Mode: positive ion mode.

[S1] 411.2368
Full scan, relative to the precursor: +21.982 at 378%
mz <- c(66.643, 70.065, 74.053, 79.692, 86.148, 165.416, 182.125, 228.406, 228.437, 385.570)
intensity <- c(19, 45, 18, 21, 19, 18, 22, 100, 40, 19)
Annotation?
Ion formula C18H36KN4O4+; adduct and structure open. Another ion of the same compound would help confirm this. Much of the strong signal is not assigned to this ion. RT 7.7 min. Collision energy 50.

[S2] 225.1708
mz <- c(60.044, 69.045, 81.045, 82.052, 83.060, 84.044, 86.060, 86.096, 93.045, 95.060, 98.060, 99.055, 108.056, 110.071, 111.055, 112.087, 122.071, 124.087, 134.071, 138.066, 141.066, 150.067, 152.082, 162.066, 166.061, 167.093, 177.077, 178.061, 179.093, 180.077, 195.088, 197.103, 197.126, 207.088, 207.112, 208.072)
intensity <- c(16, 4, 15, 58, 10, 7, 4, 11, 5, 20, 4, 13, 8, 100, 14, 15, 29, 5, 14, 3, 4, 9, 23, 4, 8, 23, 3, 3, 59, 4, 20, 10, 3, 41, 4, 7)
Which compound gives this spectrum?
Best ion formula, uncertain: C11H21N4O+. May be an in-source fragment. The spectrum may be mixed. RT 7.7 min. Collision energy 50.
Fragment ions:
60.044 C2H6NO+ loss of C9H15N3
69.045 C3H5N2+ loss of C8H16N2O
81.045 C4H5N2+ loss of C7H16N2O
83.060 C4H7N2+ loss of C7H14N2O
84.044 C4H6NO+ loss of C7H15N3
86.096 C5H12N+ loss of C6H9N3O
93.045 C5H5N2+ loss of C6H16N2O
95.060 C5H7N2+ loss of C6H14N2O
99.055 C4H7N2O+ loss of C7H14N2
108.056 C5H6N3+ loss of C6H15NO
110.071 C5H8N3+ loss of C6H13NO
111.055 C5H7N2O+ loss of C6H14N2
112.087 C5H10N3+ loss of C6H11NO
122.071 C6H8N3+ loss of C5H13NO
124.087 C6H10N3+ loss of C5H11NO
152.082 C7H10N3O+ loss of C4H11N
167.093 C7H11N4O+ loss of C4H10

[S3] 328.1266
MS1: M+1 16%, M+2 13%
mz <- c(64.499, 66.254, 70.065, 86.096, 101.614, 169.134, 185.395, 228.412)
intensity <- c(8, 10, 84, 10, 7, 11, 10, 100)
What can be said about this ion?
Ion formula C12H23KN3O5+; adduct and structure open. Another ion of the same compound would help confirm this. Much of the strong signal is not assigned to this ion. RT 7.7 min. Collision energy 50.

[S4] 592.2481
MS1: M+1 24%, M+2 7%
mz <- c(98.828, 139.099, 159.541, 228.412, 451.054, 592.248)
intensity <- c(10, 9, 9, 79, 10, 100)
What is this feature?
Ion formula C24H39KN7O8+; adduct and structure open. Another ion of the same compound would help confirm this. RT 7.7 min. Collision energy 50.

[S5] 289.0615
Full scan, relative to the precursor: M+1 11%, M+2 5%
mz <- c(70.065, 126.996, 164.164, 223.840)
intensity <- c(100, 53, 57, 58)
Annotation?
[M+K]+ of C9H18N2O4S; a weak lead is Thr-Met, CSCCC(NC(=O)C(N)C(C)O)C(=O)O or something close to it. Likely class: Carboxylic acids and derivatives. Another ion of the same compound would help confirm this. RT 7.7 min. Collision energy 50.
Fragment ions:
70.065 C4H8N+
126.996 C4H3N2OS+ loss of C5H15KO3

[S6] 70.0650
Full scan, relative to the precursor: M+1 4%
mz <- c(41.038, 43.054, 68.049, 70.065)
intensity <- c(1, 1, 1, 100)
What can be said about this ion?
Ion formula C4H8N+; adduct and structure open. RT 7.7 min. Collision energy 50.
Fragment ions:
41.038 C3H5+ loss of CH3N
43.054 C3H7+ loss of HCN
70.065 C4H8N+ (precursor)

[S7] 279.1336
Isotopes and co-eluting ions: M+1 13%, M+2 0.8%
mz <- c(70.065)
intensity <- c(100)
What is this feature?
[M+H]+ of C14H18N2O4; probably prolyltyrosine, O=C(O)C(Cc1ccc(O)cc1)NC(=O)C1CCCN1 or a near isomer. Likely class: Carboxylic acids and derivatives. RT 7.7 min. Collision energy 50.
Candidates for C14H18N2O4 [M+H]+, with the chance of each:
prolyltyrosine, O=C(O)C(Cc1ccc(O)cc1)NC(=O)C1CCCN1: 0.79
none of these: 0.21
Fragment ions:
70.065 C4H8N+

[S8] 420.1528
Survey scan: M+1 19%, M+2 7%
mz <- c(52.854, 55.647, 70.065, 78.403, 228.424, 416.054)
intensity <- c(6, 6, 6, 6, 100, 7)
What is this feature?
Ion formula C18H27KN3O6+; adduct and structure open. Another ion of the same compound would help confirm this. Much of the strong signal is not assigned to this ion. RT 7.7 min. Collision energy 50.

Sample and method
Mass spectrometer: Thermo Orbitrap Exploris 240
Sample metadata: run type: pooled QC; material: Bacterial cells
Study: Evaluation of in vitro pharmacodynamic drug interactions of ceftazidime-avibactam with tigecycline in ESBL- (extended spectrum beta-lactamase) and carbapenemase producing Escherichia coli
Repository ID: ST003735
